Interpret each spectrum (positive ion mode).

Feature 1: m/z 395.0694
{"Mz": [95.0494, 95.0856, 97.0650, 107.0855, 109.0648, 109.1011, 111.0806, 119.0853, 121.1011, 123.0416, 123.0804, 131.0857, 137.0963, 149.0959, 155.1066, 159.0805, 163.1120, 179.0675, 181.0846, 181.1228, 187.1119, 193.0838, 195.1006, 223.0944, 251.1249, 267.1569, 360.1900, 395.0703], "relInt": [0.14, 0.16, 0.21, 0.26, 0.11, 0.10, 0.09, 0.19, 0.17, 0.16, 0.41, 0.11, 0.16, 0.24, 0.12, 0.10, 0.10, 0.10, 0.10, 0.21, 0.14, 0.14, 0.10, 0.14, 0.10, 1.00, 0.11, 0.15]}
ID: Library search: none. Formula: undetermined. Small ions: 163.1120 C11H15O+, 155.1066 C9H15O2+, 149.0959 C10H13O+, 137.0963 C9H13O+, 131.0857 C10H11+, 121.1011 C9H13+, 119.0853 C9H11+, 111.0806 C7H11O+, 109.1011 C8H13+, 109.0648 C7H9O+, 107.0855 C8H11+, 97.0650 C6H9O+, 95.0856 C7H11+, 95.0494 C6H7O+. Observed at 8.9 min.

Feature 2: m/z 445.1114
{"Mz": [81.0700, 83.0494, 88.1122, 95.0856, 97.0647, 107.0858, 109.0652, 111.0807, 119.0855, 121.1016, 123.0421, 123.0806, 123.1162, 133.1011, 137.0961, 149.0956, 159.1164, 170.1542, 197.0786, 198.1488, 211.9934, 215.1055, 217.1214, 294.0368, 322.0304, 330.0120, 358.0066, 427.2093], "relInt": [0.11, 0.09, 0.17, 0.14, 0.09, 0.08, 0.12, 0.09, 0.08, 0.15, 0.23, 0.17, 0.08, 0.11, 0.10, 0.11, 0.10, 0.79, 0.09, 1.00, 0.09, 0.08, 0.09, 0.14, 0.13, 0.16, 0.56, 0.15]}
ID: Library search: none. Formula: undetermined. Small ions: 170.1542 C10H20NO+, 159.1164 C12H15+, 137.0961 C9H13O+, 133.1011 C10H13+, 121.1016 C9H13+, 119.0855 C9H11+, 111.0807 C7H11O+, 109.0652 C7H9O+, 107.0858 C8H11+, 97.0647 C6H9O+, 95.0856 C7H11+, 88.1122 C5H14N+, 83.0494 C5H7O+, 81.0700 C6H9+. Observed at 9.0 min.

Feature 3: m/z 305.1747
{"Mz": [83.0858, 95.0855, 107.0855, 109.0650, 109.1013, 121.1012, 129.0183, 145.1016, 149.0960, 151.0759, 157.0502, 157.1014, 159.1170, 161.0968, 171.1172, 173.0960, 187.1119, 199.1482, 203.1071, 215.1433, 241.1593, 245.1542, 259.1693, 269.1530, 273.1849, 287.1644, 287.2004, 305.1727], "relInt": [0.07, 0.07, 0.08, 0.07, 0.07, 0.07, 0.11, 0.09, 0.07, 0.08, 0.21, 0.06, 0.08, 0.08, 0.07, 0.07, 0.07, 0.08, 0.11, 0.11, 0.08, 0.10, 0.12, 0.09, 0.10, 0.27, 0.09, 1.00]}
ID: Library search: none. Formula: undetermined. Precursor loses H2O to 287.1644, 2 H2O to 269.1530, CH2O2 to 259.1693, C2H4O2 to 245.1542. Small ions: 171.1172 C13H15+, 159.1170 C12H15+, 157.1014 C12H13+, 149.0960 C10H13O+, 145.1016 C11H13+, 129.0183 C5H5O4+, 121.1012 C9H13+, 109.1013 C8H13+, 109.0650 C7H9O+, 107.0855 C8H11+, 95.0855 C7H11+, 83.0858 C6H11+. Observed at 9.1 min.

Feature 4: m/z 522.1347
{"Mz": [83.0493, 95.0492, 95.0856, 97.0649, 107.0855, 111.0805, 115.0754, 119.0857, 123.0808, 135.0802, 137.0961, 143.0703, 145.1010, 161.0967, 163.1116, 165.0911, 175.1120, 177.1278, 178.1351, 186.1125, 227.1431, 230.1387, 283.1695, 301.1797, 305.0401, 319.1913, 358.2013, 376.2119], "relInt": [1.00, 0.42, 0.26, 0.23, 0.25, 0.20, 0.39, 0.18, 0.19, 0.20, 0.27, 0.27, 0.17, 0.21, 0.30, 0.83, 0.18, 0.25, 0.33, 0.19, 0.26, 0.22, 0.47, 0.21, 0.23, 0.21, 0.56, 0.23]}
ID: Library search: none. Formula: undetermined. Small ions: 165.0911 C10H13O2+, 163.1116 C11H15O+, 145.1010 C11H13+, 143.0703 C7H11O3+, 137.0961 C9H13O+, 135.0802 C9H11O+, 119.0857 C9H11+, 115.0754 C6H11O2+, 111.0805 C7H11O+, 107.0855 C8H11+, 97.0649 C6H9O+, 95.0856 C7H11+, 95.0492 C6H7O+, 83.0493 C5H7O+. Observed at 9.2 min.

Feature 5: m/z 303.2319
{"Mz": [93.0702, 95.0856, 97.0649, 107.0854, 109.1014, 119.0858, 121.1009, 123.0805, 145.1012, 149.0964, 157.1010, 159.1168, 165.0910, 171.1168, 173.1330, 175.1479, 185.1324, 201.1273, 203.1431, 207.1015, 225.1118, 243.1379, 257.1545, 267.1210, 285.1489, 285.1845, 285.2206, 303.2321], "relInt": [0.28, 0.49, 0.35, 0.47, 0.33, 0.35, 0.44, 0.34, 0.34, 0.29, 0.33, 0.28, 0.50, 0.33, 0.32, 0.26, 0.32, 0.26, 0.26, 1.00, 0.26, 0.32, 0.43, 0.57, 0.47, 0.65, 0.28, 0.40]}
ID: Composition C20H31O2+; not identified further. Observed at 9.4 min.
Peaks:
  303.2321 C20H31O2+ precursor
  285.2206 C20H29O+ loss of H2O
  203.1431 C14H19O+
  201.1273 C14H17O+
  185.1324 C14H17+
  175.1479 C13H19+
  173.1330 C13H17+
  171.1168 C13H15+
  165.0910 C10H13O2+
  159.1168 C12H15+
  157.1010 C12H13+
  149.0964 C10H13O+
  145.1012 C11H13+
  121.1009 C9H13+
  119.0858 C9H11+
  109.1014 C8H13+
  107.0854 C8H11+
  97.0649 C6H9O+
  95.0856 C7H11+
  93.0702 C7H9+
Structure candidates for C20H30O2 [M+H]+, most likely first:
  Mibolerone, CC1CC2=CC(=O)CCC2C2CCC3(C)C(CCC3(C)O)C12: 0.24
  Dimethandrolone, CC1CC2(C)C(O)CCC2C2C(C)CC3=CC(=O)CCC3C12: 0.07
  CC1CC2C(=CC1=O)CCC1C2CCC2(C)C1CCC2(C)O: 0.05
  Norethandrolone, CCC1(O)CCC2C3CCC4=CC(=O)CCC4C3CCC21C: 0.05
  not listed: 0.59

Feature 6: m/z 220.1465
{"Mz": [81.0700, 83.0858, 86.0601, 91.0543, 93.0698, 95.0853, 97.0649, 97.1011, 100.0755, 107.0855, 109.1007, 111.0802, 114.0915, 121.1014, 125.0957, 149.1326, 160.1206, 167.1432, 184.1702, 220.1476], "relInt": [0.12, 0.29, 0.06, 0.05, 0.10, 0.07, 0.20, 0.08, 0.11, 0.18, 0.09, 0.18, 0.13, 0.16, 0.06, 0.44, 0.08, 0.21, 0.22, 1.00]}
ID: Ion formula probably C11H23ClNO+. Observed at 9.4 min.
Peaks:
  220.1476 C11H23ClNO+ precursor
  184.1702 C11H22NO+ loss of HCl
  114.0915 C6H12NO+
  111.0802 C7H11O+
  109.1007 C8H13+
  107.0855 C8H11+
  100.0755 C5H10NO+
  97.1011 C7H13+
  97.0649 C6H9O+
  95.0853 C7H11+
  93.0698 C7H9+
  86.0601 C4H8NO+
  83.0858 C6H11+
  81.0700 C6H9+

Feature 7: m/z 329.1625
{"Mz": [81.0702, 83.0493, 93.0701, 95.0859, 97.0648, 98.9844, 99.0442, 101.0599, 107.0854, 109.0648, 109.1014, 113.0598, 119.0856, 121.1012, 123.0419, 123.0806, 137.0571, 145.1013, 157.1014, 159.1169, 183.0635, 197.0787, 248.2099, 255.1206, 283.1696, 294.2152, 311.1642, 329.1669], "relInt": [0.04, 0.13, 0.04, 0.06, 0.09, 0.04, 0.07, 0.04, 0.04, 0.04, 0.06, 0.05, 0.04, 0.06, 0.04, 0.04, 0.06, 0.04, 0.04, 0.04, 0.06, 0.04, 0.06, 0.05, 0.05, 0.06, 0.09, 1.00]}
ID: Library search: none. Formula: undetermined. Small ions: 159.1169 C12H15+, 157.1014 C12H13+, 145.1013 C11H13+, 121.1012 C9H13+, 119.0856 C9H11+, 113.0598 C6H9O2+, 109.1014 C8H13+, 109.0648 C7H9O+, 107.0854 C8H11+, 101.0599 C5H9O2+, 99.0442 C5H7O2+, 97.0648 C6H9O+, 95.0859 C7H11+, 93.0701 C7H9+, 83.0493 C5H7O+, 81.0702 C6H9+. Observed at 9.6 min.

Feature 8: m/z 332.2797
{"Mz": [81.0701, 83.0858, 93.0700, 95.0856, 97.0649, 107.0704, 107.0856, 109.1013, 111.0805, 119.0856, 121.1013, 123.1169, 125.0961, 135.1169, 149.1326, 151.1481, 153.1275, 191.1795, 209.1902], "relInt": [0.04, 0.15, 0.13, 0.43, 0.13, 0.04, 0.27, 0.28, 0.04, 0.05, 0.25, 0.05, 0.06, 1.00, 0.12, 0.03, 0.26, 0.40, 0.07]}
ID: Ion C18H38NO4+, likely [M+NH4]+ of C18H34O4; structure open. Observed at 9.7 min.
Peaks:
  153.1275 C10H17O+
  149.1326 C11H17+
  135.1169 C10H15+
  125.0961 C8H13O+
  123.1169 C9H15+
  121.1013 C9H13+
  119.0856 C9H11+
  111.0805 C7H11O+
  109.1013 C8H13+
  107.0856 C8H11+
  97.0649 C6H9O+
  95.0856 C7H11+
  93.0700 C7H9+
  83.0858 C6H11+
  81.0701 C6H9+
Structure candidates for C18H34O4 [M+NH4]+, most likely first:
  CC(C)CC(C)(C#CC(C)(CC(C)C)OCCO)OCCO: 0.29
  not listed: 0.71

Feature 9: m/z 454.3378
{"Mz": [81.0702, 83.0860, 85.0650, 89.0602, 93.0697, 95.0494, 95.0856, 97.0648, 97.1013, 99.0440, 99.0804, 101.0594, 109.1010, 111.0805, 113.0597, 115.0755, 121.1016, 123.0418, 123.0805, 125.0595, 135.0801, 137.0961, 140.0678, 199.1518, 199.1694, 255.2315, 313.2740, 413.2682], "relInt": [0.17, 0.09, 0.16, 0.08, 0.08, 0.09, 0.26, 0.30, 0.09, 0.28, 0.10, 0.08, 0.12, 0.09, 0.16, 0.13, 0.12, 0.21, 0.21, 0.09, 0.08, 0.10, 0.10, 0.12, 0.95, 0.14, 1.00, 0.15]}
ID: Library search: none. Formula candidates: C22H48NO8+ (score 0.39, explains 79%). Small ions: 137.0961 C9H13O+, 135.0801 C9H11O+, 125.0595 C7H9O2+, 121.1016 C9H13+, 115.0755 C6H11O2+, 113.0597 C6H9O2+, 111.0805 C7H11O+, 109.1010 C8H13+, 101.0594 C5H9O2+, 99.0804 C6H11O+, 99.0440 C5H7O2+, 97.1013 C7H13+, 97.0648 C6H9O+, 95.0856 C7H11+, 95.0494 C6H7O+, 93.0697 C7H9+, 89.0602 C4H9O2+, 85.0650 C5H9O+, 83.0860 C6H11+, 81.0702 C6H9+. Observed at 10.1 min.

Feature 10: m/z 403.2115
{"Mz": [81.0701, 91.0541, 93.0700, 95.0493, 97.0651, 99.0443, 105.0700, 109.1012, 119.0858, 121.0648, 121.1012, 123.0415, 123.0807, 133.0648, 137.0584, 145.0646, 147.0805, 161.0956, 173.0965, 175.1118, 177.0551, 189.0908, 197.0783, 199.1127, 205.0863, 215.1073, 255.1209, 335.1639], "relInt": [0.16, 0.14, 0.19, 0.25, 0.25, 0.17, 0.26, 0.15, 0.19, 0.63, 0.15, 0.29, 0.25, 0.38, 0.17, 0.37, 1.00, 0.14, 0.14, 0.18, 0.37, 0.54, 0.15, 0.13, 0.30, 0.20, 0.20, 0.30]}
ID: Ion C23H31O6+, likely [M+H]+ of C23H30O6; structure open. Observed at 10.2 min.
Peaks:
  335.1639 C22H23O3+ loss of CH8O3
  215.1073 C14H15O2+
  205.0863 C12H13O3+
  199.1127 C14H15O+
  189.0908 C12H13O2+
  177.0551 C10H9O3+
  175.1118 C12H15O+
  173.0965 C12H13O+
  161.0956 C11H13O+
  147.0805 C10H11O+
  145.0646 C10H9O+
  133.0648 C9H9O+
  121.1012 C9H13+
  121.0648 C8H9O+
  119.0858 C9H11+
  109.1012 C8H13+
  105.0700 C8H9+
  99.0443 C5H7O2+
  97.0651 C6H9O+
  95.0493 C6H7O+
  93.0700 C7H9+
  91.0541 C7H7+
  81.0701 C6H9+

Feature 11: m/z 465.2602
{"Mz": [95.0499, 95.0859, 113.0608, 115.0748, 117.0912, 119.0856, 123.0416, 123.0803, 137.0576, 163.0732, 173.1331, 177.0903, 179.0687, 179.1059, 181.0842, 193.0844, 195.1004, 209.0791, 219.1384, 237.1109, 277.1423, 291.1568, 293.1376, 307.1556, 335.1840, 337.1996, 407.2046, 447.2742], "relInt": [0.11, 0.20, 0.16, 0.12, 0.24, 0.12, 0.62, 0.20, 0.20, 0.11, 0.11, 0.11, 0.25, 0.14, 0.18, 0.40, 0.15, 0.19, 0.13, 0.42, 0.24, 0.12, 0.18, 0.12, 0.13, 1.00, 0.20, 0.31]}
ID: Ion formula probably C24H42KO6+. This ion alone may not settle the call. Observed at 10.5 min.

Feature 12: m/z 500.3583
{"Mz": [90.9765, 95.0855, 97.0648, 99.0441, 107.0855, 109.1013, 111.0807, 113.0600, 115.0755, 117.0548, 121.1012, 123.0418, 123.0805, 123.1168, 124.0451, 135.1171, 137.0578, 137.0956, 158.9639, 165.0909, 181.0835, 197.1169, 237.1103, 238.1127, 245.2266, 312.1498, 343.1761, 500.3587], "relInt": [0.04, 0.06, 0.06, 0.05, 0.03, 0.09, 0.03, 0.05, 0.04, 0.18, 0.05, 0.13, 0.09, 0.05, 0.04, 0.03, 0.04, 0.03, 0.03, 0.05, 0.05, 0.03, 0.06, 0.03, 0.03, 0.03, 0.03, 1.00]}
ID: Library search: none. Formula: undetermined. Small ions: 135.1171 C10H15+, 123.1168 C9H15+, 121.1012 C9H13+, 117.0548 C5H9O3+, 115.0755 C6H11O2+, 113.0600 C6H9O2+, 111.0807 C7H11O+, 109.1013 C8H13+, 107.0855 C8H11+, 99.0441 C5H7O2+, 97.0648 C6H9O+, 95.0855 C7H11+. Observed at 10.8 min.

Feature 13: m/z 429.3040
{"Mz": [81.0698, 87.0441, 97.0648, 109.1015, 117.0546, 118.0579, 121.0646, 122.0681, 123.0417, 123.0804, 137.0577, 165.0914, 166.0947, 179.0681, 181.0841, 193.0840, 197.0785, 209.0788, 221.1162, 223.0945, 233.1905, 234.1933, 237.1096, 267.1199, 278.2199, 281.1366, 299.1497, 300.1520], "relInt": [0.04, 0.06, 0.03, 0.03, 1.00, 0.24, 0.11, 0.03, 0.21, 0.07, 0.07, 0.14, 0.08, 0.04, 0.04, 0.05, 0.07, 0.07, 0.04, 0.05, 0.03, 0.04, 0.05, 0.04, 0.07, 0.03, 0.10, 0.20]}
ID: Ion C23H42NO6+, likely [M+NH4]+ of C23H38O6; structure open. The selected precursor is its M+1 isotope peak. Observed at 10.8 min.

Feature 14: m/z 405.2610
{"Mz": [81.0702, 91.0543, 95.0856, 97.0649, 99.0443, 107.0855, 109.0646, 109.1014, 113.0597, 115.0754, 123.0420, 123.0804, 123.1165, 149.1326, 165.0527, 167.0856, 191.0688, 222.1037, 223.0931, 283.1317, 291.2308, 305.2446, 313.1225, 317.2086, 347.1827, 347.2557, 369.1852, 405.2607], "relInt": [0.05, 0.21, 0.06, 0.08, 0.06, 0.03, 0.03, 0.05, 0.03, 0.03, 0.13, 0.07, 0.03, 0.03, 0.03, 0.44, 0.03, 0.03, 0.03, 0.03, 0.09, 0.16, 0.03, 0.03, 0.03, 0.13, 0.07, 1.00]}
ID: Ion formula probably C22H38NaO5+. Observed at 10.9 min.
Peaks:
  405.2607 C22H38NaO5+ precursor
  347.2557 C20H36NaO3+ loss of C2H2O2
  347.1827 C18H28NaO5+ loss of C4H10
  317.2086 C18H30NaO3+ loss of C4H8O2
  305.2446 C18H34NaO2+
  191.0688 C9H12NaO3+
  167.0856 C13H11+
  165.0527 C7H10NaO3+
  149.1326 C11H17+
  123.1165 C9H15+
  123.0420 C5H8NaO2+
  115.0754 C6H11O2+
  113.0597 C6H9O2+
  109.1014 C8H13+
  109.0646 C7H9O+
  107.0855 C8H11+
  99.0443 C5H7O2+
  97.0649 C6H9O+
  95.0856 C7H11+
  91.0543 C7H7+
  81.0702 C6H9+

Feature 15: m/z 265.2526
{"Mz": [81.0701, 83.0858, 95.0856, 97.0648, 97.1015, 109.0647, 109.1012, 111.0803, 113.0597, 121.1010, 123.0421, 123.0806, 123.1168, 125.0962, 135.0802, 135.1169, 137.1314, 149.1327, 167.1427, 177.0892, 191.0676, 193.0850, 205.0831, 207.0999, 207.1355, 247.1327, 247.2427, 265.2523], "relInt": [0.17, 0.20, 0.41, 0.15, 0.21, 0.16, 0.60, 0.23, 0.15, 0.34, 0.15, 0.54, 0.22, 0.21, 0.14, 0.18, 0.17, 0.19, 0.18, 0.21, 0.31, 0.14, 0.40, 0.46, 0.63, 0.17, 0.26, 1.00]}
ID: Composition C18H33O+; not identified further. Observed at 11.2 min.
Peaks:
  265.2523 C18H33O+ precursor
  247.2427 C18H31+ loss of H2O
  167.1427 C11H19O+ loss of C7H14
  149.1327 C11H17+
  135.1169 C10H15+
  125.0962 C8H13O+
  123.1168 C9H15+
  121.1010 C9H13+
  111.0803 C7H11O+
  109.1012 C8H13+
  109.0647 C7H9O+
  97.1015 C7H13+
  97.0648 C6H9O+
  95.0856 C7H11+
  83.0858 C6H11+
  81.0701 C6H9+

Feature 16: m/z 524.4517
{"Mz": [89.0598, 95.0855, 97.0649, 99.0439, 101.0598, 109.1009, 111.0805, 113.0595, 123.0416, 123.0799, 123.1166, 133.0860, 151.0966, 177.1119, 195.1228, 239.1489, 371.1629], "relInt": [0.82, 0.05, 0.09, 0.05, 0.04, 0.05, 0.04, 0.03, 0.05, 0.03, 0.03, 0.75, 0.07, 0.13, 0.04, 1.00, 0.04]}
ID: Ion C28H62NO7+, likely [M+NH4]+ of C28H58O7; structure open. Observed at 11.3 min.
Peaks:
  239.1489 C10H23O6+
  151.0966 C6H15O4+
  109.1009 C8H13+
  99.0439 C5H7O2+
  97.0649 C6H9O+
  95.0855 C7H11+
Structure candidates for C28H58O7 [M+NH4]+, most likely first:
  CCCCCCCCCCCCCCCCOCCOCCOCCOCCOCCOCCO: 0.24
  CCCCCCCCCCCCCCCCC(O)COCCOCCOCCOCCOCCO (in silico): 0.03
  not listed: 0.73

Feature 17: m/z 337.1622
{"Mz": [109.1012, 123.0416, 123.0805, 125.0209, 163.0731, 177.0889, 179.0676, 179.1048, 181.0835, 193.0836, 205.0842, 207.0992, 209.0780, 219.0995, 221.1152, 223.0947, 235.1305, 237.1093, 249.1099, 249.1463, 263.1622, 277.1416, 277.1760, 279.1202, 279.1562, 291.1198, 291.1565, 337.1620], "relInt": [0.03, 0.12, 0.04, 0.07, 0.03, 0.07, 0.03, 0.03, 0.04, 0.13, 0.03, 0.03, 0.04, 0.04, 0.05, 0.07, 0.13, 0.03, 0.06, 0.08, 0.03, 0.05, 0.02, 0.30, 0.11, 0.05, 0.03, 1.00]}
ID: Ion C16H26NaO6+, likely [M+Na]+ of C16H26O6; structure open. Observed at 11.8 min.
Peaks:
  337.1620 C16H26NaO6+ precursor
  291.1565 C15H24NaO4+ loss of CH2O2
  291.1198 C14H20NaO5+ loss of C2H6O
  279.1562 C14H24NaO4+ loss of C2H2O2
  279.1202 C13H20NaO5+ loss of C3H6O
  277.1416 C14H22NaO4+ loss of C2H4O2
  263.1622 C14H24NaO3+ loss of C2H2O3
  249.1463 C13H22NaO3+ loss of C3H4O3
  249.1099 C12H18NaO4+ loss of C4H8O2
  237.1093 C11H18NaO4+
  235.1305 C12H20NaO3+
  223.0947 C10H16NaO4+
  221.1152 C11H18NaO3+
  219.0995 C11H16NaO3+
  209.0780 C9H14NaO4+
  207.0992 C10H16NaO3+
  205.0842 C10H14NaO3+
  193.0836 C9H14NaO3+
  181.0835 C8H14NaO3+
  179.1048 C9H16NaO2+
  179.0676 C8H12NaO3+
  177.0889 C9H14NaO2+
  163.0731 C8H12NaO2+
  125.0209 C4H6NaO3+
  123.0416 C5H8NaO2+
  109.1012 C8H13+

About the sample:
Source given for the study: environmental samples
Acquired on: Q Exactive
Study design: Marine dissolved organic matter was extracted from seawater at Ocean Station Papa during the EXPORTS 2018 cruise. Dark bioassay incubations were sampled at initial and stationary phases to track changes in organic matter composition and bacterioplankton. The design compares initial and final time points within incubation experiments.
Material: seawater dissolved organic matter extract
Setting: dark incubation experiment
Extract: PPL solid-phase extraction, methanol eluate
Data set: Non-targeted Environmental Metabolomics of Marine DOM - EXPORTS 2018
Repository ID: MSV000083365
